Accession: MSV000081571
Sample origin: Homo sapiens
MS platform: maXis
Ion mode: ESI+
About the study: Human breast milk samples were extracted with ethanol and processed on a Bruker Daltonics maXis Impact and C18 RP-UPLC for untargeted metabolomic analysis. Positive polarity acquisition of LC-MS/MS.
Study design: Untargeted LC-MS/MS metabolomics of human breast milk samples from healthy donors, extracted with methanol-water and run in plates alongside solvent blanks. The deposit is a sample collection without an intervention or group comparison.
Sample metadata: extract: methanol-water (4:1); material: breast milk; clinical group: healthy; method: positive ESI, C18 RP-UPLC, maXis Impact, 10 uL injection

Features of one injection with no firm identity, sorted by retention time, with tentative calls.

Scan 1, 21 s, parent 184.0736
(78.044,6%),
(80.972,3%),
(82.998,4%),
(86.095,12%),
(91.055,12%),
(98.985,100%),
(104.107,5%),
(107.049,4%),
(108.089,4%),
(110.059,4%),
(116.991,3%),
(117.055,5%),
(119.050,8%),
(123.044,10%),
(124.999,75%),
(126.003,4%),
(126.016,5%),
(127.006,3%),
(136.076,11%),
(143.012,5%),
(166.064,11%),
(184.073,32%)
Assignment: Composition C5H15NO4P+; not identified further. This scan alone may not settle the call.

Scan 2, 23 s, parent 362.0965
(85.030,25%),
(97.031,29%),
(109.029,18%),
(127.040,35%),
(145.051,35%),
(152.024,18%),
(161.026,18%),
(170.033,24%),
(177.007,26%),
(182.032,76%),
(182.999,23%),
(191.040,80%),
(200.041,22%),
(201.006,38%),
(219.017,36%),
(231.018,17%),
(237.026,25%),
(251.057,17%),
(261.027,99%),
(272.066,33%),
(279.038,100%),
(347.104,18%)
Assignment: Fragments with one fitting formula: 127.040 C6H7O3+, 109.029 C6H5O2+. No confident formula. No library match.

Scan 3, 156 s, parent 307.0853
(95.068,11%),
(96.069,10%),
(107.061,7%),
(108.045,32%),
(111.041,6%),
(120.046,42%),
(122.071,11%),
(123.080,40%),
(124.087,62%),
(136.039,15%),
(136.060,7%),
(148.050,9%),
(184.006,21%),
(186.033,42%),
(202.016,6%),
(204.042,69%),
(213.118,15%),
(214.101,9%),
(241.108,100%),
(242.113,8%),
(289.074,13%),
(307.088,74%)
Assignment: [M+H]+ of C13H14N4O3S; best candidate, uncertain: Cc1cc(C)nc(NS(=O)(=O)c2ccc(NC=O)cc2)n1. Estimated probability 0.68.
Possible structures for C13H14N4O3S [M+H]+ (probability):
- Cc1cc(C)nc(NS(=O)(=O)c2ccc(NC=O)cc2)n1 68%
- none of these 32%
Peaks:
- m/z 307.088 C13H15N4O3S+ precursor
- m/z 241.108 C13H13N4O+ loss of H2O2S
- m/z 186.033 C6H8N3O2S+
- m/z 184.006 C7H6NO3S+
- m/z 148.050 C7H6N3O+
- m/z 136.039 C7H6NO2+
- m/z 124.087 C6H10N3+
- m/z 123.080 C8H11O+
- m/z 122.071 C6H8N3+
- m/z 108.045 C6H6NO+
- m/z 107.061 C6H7N2+

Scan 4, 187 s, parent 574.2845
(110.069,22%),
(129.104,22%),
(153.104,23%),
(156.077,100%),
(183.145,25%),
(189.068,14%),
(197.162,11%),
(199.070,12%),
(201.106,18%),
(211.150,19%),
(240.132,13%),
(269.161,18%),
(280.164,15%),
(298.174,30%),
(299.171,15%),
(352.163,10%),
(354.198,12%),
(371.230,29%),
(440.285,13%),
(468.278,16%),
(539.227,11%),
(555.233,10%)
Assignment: Ion formula probably C23H40N7O10+. This spectrum alone may not be enough to confirm it. Estimated probability 0.67.
Peaks:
- m/z 354.198 C12H28N5O7+
- m/z 199.070 C6H9N5O3+•
- m/z 156.077 C6H10N3O2+

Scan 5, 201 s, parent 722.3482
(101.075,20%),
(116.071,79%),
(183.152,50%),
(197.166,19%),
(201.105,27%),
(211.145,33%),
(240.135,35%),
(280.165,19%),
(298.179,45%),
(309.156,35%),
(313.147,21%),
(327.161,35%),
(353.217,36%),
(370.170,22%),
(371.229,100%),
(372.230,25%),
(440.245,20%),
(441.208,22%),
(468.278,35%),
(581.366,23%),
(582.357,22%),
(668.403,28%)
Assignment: Fragments with one fitting formula: 116.071 C5H10NO2+. No confident formula. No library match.

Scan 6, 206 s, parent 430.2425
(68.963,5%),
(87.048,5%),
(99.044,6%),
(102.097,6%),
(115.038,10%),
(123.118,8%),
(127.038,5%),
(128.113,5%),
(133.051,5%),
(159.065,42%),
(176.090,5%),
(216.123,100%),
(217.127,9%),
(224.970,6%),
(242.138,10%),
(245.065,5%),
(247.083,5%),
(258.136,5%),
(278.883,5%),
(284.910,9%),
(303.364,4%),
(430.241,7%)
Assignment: Likely COC(=O)CCC(=O)OCCN1C(C)(C)CC(OC(=O)CCC(=O)OC)CC1(C)C (C21H35NO8, [M+H]+). Estimated probability 0.73.
Possible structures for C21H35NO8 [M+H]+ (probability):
- COC(=O)CCC(=O)OCCN1C(C)(C)CC(OC(=O)CCC(=O)OC)CC1(C)C 73%
- none of these 27%
Peaks:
- m/z 430.241 C21H36NO8+ precursor
- m/z 245.065 C10H13O7+
- m/z 242.138 C12H20NO4+
- m/z 216.123 C10H18NO4+
- m/z 159.065 C7H11O4+ (piece *CCOC(=O)CCC(=O)OC)
- m/z 127.038 C6H7O3+
- m/z 123.118 C9H15+
- m/z 115.038 C5H7O3+ (piece *C(=O)CCC(=O)OC)
- m/z 99.044 C5H7O2+

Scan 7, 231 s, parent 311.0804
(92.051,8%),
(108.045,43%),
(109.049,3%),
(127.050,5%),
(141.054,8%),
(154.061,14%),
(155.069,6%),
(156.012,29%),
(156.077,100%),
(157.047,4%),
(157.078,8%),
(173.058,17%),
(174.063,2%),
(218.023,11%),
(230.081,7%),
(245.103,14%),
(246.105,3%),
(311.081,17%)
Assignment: Likely Sulfadimethoxine, COc1cc(NS(=O)(=O)c2ccc(N)cc2)nc(OC)n1 (C12H14N4O4S, [M+H]+). Likely class: Benzene and substituted derivatives. Estimated probability 0.78.
Possible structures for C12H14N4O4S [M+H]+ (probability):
- Sulfadimethoxine, COc1cc(NS(=O)(=O)c2ccc(N)cc2)nc(OC)n1 78%
- sulphamoprine, COc1cc(OC)nc(NS(=O)(=O)c2ccc(N)cc2)n1 9%
- Sulfadoxine, COc1ncnc(NS(=O)(=O)c2ccc(N)cc2)c1OC 5%
- none of these 8%
Peaks:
- m/z 311.081 C12H15N4O4S+ precursor
- m/z 245.103 C12H13N4O2+ loss of H2O2S
- m/z 218.023 C6H8N3O4S+ (piece *S(=O)(=O)Nc1cc(OC)nc(OC)n1)
- m/z 173.058 C9H7N3O+•
- m/z 156.077 C6H10N3O2+ (piece *Nc1cc(OC)nc(OC)n1)
- m/z 156.012 C6H6NO2S+ (piece *S(=O)(=O)c1ccc(N)cc1)
- m/z 154.061 C6H8N3O2+ (piece *Nc1cc(OC)nc(OC)n1)
- m/z 141.054 C7H9O3+
- m/z 127.050 C5H7N2O2+

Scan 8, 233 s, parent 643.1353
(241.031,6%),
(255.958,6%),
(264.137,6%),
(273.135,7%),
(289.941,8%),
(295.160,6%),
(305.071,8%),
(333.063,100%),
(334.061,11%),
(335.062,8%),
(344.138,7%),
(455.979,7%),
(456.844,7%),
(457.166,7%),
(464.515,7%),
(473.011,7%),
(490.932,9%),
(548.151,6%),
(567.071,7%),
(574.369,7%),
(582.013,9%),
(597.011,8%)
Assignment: Composition C24H28N8NaO8S2+; not identified further. This scan alone may not settle the call. Estimated probability 0.94.
Peaks:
- m/z 567.071 C22H20N6NaO7S2+ loss of C2H8N2O
- m/z 457.166 C21H25N6O4S+

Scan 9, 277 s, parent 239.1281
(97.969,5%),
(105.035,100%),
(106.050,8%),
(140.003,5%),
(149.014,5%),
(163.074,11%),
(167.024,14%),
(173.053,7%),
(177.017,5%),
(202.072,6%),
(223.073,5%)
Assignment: Composition C13H19O4+; not identified further. This scan alone may not settle the call. Much of the strong signal is not assigned to this ion.

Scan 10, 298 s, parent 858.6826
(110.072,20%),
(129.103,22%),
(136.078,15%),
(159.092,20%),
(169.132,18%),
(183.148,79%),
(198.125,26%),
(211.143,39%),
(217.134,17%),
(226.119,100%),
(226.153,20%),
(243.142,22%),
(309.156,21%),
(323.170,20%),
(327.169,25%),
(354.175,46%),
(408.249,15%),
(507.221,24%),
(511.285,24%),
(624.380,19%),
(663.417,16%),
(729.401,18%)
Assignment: Fragments with one fitting formula: 129.103 C6H13N2O+. No confident formula. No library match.

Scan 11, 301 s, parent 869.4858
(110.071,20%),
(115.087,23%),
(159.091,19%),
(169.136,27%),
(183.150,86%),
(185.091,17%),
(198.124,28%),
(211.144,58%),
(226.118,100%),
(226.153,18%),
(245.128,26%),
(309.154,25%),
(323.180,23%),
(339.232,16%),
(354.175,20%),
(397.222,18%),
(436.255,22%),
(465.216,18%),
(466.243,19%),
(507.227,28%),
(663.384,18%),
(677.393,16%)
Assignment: Fragments with one fitting formula: 159.091 C10H11N2+, 115.087 C5H11N2O+. Possible markers: 159.091 (tryptophan immonium). No confident formula. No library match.

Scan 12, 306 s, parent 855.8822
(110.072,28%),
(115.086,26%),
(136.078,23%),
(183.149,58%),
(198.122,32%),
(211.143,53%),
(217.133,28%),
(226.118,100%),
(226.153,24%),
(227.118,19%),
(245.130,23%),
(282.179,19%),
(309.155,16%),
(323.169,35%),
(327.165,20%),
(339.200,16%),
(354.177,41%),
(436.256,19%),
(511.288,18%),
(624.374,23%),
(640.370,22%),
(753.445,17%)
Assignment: Fragments with one fitting formula: 115.086 C5H11N2O+. No confident formula. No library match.

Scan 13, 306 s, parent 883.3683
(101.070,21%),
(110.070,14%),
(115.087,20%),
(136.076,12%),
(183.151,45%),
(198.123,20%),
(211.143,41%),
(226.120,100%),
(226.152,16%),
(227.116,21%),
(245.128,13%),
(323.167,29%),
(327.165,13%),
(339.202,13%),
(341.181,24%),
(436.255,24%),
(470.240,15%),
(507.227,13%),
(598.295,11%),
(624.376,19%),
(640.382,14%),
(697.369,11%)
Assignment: Fragments with one fitting formula: 136.076 C8H10NO+, 115.087 C5H11N2O+. No confident formula. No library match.

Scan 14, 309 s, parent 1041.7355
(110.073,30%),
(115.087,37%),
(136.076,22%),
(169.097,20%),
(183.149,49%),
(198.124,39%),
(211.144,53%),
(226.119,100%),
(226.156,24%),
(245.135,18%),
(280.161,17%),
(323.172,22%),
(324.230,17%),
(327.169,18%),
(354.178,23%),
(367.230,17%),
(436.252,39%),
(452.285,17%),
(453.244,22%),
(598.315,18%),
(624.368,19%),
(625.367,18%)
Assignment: Fragments with one fitting formula: 136.076 C8H10NO+, 115.087 C5H11N2O+. Possible markers: 136.076 (tyrosine immonium). No confident formula. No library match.

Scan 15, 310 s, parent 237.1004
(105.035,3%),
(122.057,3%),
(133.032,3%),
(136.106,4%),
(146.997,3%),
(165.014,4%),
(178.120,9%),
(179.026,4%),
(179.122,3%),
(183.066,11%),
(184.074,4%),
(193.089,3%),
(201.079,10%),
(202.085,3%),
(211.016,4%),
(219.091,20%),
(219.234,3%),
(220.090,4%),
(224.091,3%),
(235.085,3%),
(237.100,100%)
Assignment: Neutral losses: H2O to 219.091, 2 H2O to 201.079. No confident formula. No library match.

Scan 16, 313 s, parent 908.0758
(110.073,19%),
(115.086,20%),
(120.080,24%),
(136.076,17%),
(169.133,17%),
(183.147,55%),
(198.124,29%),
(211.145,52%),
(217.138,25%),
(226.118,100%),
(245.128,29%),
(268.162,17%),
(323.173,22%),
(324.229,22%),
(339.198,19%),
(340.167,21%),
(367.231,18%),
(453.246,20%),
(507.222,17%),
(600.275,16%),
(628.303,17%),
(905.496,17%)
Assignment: Fragments with one fitting formula: 136.076 C8H10NO+, 120.080 C8H10N+, 115.086 C5H11N2O+. Possible markers: 136.076 (tyrosine immonium), 120.080 (phenylalanine immonium). No confident formula. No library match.

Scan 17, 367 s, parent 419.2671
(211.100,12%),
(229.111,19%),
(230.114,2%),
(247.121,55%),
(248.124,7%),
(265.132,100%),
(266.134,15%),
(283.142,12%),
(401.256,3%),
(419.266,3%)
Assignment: Tentative formulas, best first: C20H40N2O5P+ (score 0.11, explains 81%). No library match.

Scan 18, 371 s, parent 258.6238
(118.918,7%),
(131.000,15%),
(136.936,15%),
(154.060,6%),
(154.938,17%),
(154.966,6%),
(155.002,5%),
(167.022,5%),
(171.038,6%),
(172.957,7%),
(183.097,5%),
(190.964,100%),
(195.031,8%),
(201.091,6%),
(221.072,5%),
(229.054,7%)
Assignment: Likely inorganic or metal-containing ion. Estimated probability 0.80.

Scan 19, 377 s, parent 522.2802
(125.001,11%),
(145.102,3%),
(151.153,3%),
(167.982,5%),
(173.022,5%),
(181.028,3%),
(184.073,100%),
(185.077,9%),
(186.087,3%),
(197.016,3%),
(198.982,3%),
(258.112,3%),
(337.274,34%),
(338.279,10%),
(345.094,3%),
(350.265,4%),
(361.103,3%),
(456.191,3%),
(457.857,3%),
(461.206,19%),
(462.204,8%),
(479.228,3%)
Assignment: A weak lead: LPS 18:2, C24H44NO9P, [M+H]+. Estimated probability 0.62.
Peaks:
- m/z 337.274 C21H37O3+
- m/z 184.073 C5H15NO4P+

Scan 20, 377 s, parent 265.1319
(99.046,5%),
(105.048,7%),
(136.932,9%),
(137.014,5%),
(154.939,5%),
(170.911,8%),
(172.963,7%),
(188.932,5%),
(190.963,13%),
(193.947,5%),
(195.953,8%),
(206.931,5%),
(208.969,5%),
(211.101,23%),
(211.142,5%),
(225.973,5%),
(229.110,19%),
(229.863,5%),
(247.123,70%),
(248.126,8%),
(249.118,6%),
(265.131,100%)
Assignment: Neutral losses: 2 H2O to 229.110, 3 H2O to 211.101. No confident formula. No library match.

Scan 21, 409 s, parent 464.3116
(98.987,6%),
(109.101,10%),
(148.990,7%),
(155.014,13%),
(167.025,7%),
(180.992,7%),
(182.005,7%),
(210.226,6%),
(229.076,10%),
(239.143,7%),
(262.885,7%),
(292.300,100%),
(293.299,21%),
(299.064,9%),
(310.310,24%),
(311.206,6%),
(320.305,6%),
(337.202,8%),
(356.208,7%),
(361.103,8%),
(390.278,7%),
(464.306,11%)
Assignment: Composition C23H47NO6P+; not identified further. This scan alone may not settle the call. Estimated probability 0.97.
Peaks:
- m/z 390.278 C20H41NO4P+ loss of C3H6O2
- m/z 310.310 C20H40NO+
- m/z 292.300 C20H38N+
- m/z 239.143 C17H19O+
- m/z 109.101 C8H13+

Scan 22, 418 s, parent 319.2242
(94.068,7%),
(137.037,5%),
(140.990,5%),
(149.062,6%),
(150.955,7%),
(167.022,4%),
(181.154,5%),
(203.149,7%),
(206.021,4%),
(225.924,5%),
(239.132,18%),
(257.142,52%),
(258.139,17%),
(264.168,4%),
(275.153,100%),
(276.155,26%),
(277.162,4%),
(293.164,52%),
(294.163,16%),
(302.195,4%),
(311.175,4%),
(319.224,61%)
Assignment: Ion formula probably C18H32NaO3+. Another ion of the same compound would help confirm this. Much of the strong signal is not assigned to this ion.
